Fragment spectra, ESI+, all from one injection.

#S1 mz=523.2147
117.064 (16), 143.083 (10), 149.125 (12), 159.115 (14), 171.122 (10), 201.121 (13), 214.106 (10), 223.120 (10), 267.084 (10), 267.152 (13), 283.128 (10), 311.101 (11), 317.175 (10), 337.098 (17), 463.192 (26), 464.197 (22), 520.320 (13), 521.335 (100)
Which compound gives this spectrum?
Mass differences fit C2H4O2 to 463.192. Eluted at 317 s.

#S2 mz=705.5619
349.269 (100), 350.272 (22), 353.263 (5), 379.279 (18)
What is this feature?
Candidate ion formulas, none certain: C38H77N2O9+ 0.13. Eluted at 507 s.

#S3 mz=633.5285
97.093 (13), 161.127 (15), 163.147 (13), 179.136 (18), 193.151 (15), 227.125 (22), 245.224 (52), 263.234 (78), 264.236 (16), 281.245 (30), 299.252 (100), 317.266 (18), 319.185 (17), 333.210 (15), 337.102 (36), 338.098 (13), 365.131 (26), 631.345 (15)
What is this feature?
By mass alone: 163.147 C12H19+. Eluted at 354 s.

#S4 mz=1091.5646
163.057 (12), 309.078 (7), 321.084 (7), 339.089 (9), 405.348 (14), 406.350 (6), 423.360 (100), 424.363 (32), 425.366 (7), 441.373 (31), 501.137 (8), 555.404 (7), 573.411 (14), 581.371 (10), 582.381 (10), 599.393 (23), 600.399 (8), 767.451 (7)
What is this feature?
Peaks explained: 501.137 C25H25O11+, 441.373 C30H49O2+, 423.360 C30H47O+. Tentatively CC1(C)CC2C3=CCC4C5(C)CCC(OC6OC(C(=O)O)C(O)C(O)C6OC6OC(CO)C(O)C(O)C6OC6OC(CO)C(O)C(O)C6O)C(C)(CO)C5CCC4(C)C3(C)CCC2(C)CC1OC1OCC(O)C(O)C1O or a related isomer (C53H86O23, [M+H]+). Class: Prenol lipids. Eluted at 280 s.
Candidates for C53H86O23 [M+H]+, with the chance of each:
  CC1(C)CC2C3=CCC4C5(C)CCC(OC6OC(C(=O)O)C(O)C(O)C6OC6OC(CO)C(O)C(O)C6OC6OC(CO)C(O)C(O)C6O)C(C)(CO)C5CCC4(C)C3(C)CCC2(C)CC1OC1OCC(O)C(O)C1O: 0.19
  CC1(C)CCC2(CO)C(O)CC3(C)C(=CCC4C5(C)CCC(OC6OC(C(=O)O)C(O)C(OC7OCC(O)C(O)C7OC7OC(CO)C(O)C(O)C7O)C6OC6OC(CO)C(O)C(O)C6O)C(C)(C)C5CCC43C)C2C1: 0.04
  something else: 0.77

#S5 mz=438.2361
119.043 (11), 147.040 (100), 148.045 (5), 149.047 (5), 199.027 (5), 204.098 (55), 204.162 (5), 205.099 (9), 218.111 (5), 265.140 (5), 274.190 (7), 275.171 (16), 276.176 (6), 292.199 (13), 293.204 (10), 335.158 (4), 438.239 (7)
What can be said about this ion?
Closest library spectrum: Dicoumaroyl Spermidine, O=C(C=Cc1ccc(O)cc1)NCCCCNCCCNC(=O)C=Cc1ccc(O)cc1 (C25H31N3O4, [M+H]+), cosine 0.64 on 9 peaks; too weak to name it. Eluted at 222 s.

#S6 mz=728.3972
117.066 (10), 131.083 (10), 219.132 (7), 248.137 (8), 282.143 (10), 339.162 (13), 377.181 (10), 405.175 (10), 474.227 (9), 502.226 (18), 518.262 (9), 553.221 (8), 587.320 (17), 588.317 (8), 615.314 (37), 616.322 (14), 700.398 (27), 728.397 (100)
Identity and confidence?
Assigned ions: 700.398 C35H54N7O8+, 518.262 C30H36N3O5+, 405.175 C19H25N4O6+, 282.143 C13H20N3O4+, 117.066 C4H9N2O2+. Ion formula probably C36H54N7O9+. Class: Carboxylic acids and derivatives. Eluted at 273 s.
Candidates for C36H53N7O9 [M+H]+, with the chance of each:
  CC(C)CC1NC(=O)C(Cc2ccc(O)cc2)NC(=O)CNC(=O)C(CO)NC(=O)C2CCCN2C(=O)C2CCCN2C(=O)C(CC(C)C)NC1=O: 0.14
  Citrusin III, CC(C)CC1NC(=O)C2CCCN2C(=O)C(CO)NC(=O)CNC(=O)C(Cc2ccc(O)cc2)NC(=O)C2CCCN2C(=O)C(CC(C)C)NC1=O: 0.06
  something else: 0.80

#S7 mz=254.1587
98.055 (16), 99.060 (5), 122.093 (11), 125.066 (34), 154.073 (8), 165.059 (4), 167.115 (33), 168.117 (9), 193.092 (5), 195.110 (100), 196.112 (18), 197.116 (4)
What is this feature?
Ion formula probably C10H24NO6+. This spectrum alone may not be enough to confirm it. Eluted at 18 s.

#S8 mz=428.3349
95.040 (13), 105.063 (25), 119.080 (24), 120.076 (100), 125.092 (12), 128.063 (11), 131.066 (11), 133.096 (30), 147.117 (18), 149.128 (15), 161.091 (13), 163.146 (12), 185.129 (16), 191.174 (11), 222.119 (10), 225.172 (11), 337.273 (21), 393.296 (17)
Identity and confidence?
Mass differences fit C3H9NO2 to 337.273. Ion formula probably C24H46NO5+. A better scan would help confirm this. Much of the strong signal is not assigned to this ion. Eluted at 536 s.

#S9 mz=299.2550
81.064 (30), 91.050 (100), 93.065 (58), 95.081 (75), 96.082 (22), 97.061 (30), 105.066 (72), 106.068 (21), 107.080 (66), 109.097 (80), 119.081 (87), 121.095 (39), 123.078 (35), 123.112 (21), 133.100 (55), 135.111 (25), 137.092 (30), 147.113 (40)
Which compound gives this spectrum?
No confident match or formula. Eluted at 423 s.

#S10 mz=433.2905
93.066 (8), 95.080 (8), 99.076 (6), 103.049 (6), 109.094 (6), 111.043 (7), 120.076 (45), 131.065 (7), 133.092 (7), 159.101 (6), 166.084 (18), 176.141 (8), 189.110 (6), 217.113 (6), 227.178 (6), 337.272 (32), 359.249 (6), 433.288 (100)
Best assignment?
By mass alone: 103.049 C3H7N2O2+. Eluted at 534 s.

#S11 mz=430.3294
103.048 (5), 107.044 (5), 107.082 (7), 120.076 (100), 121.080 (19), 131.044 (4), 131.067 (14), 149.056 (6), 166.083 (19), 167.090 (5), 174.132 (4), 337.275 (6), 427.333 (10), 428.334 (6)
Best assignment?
Composition C27H44NO3+; not identified further. Much of the strong signal is not assigned to this ion. Eluted at 532 s.

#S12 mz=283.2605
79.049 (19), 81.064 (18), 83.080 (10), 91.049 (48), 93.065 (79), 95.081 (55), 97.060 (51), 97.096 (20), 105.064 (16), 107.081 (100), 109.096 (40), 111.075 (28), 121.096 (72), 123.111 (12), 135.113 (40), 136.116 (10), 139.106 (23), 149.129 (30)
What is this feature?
Ion formula probably C18H35O2+. A better scan would help confirm this. Much of the strong signal is not assigned to this ion. Eluted at 450 s.

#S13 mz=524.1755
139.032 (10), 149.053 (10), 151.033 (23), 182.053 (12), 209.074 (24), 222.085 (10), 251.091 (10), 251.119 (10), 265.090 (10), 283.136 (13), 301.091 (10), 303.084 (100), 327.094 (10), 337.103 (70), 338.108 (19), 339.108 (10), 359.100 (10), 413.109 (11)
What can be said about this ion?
No annotation. Eluted at 172 s.

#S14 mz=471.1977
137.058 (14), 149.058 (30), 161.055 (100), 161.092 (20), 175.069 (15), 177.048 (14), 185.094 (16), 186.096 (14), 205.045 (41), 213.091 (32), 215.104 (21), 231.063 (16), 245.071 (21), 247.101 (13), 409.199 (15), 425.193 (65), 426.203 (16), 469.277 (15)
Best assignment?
Mass differences fit CH2O2 to 425.193. By mass alone: 161.092 C6H13N2O3+. Eluted at 226 s.

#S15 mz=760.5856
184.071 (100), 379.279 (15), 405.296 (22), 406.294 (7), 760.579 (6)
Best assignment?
Ion formula probably C42H83NO8P+. A better scan would help confirm this. Eluted at 511 s.

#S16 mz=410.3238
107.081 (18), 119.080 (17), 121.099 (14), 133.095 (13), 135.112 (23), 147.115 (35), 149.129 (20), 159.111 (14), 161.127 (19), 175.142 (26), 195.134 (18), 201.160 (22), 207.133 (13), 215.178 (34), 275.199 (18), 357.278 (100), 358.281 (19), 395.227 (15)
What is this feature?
Composition C24H44NO4+; not identified further. A better scan would help confirm this. Much of the strong signal is not assigned to this ion. Eluted at 371 s.

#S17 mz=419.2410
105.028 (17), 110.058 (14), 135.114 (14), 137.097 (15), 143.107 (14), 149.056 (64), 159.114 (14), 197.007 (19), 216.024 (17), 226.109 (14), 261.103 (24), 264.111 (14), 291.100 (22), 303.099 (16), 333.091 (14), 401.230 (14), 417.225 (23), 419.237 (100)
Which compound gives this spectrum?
Mass differences fit H2O to 401.230. By mass alone: 143.107 C8H15O2+, 137.097 C9H13O+. Eluted at 285 s.

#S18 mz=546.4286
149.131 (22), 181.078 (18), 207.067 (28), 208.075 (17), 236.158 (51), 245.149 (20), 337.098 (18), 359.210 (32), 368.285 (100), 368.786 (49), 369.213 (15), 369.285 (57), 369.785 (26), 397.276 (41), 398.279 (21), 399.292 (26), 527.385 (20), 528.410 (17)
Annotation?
Unknown. Eluted at 504 s.

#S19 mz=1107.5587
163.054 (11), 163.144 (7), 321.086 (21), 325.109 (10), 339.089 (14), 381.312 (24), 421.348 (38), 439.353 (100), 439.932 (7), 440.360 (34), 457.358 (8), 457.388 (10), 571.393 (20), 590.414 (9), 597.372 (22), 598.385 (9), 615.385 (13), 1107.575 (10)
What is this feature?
Peaks explained: 615.385 C36H55O8+, 457.388 C27H53O5+, 381.312 C27H41O+, 163.054 C13H7+. Composition C53H87O24+; not identified further. Eluted at 272 s.

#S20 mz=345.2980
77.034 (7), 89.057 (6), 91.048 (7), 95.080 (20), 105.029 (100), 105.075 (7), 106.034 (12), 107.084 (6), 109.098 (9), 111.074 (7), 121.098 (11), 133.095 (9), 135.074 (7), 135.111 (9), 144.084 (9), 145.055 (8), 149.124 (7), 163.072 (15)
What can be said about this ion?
Unassigned. Eluted at 511 s.

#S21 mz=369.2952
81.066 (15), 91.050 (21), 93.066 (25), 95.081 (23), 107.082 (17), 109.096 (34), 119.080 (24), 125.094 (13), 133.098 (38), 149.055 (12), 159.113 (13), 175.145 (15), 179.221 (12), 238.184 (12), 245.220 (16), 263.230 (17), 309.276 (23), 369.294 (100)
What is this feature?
By mass alone: 119.080 C4H11N2O2+, 107.082 C3H11N2O2+. Eluted at 483 s.

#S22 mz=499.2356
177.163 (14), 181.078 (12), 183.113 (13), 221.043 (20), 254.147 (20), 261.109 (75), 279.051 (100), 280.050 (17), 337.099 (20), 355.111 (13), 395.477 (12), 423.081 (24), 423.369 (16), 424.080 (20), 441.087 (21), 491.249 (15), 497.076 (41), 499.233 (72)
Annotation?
No annotation. Eluted at 325 s.

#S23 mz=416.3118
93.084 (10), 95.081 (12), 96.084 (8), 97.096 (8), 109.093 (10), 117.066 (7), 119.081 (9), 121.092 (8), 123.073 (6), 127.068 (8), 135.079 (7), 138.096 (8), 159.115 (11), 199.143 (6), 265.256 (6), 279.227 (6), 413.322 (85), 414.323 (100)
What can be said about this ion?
Composition C24H43NNaO3+; not identified further. This ion alone may not settle the call. Much of the strong signal is not assigned to this ion. Eluted at 507 s.

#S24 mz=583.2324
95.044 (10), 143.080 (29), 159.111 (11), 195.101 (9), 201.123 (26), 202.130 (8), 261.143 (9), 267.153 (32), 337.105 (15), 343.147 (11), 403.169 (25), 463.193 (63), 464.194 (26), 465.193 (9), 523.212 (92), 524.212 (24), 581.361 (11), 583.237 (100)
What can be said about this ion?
Mass differences fit C2H4O2 to 523.212, C6H12O6 to 403.169. Composition C26H40NaO13+; not identified further. A better scan would help confirm this. Eluted at 314 s.

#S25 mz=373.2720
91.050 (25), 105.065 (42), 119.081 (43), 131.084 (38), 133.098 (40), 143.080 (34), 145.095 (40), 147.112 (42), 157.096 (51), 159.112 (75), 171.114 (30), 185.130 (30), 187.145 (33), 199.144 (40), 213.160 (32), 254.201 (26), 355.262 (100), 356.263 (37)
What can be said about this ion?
Mass differences fit H2O to 355.262. Composition C24H37O3+; not identified further. Much of the strong signal is not assigned to this ion. Eluted at 290 s.

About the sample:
Sample origin: Homo sapiens
MS platform: maXis
Study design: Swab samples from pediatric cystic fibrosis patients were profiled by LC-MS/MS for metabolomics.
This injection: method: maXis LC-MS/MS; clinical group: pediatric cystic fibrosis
Title: Pediatric CF samples
Keywords: Cystic fibrosis, pediatric
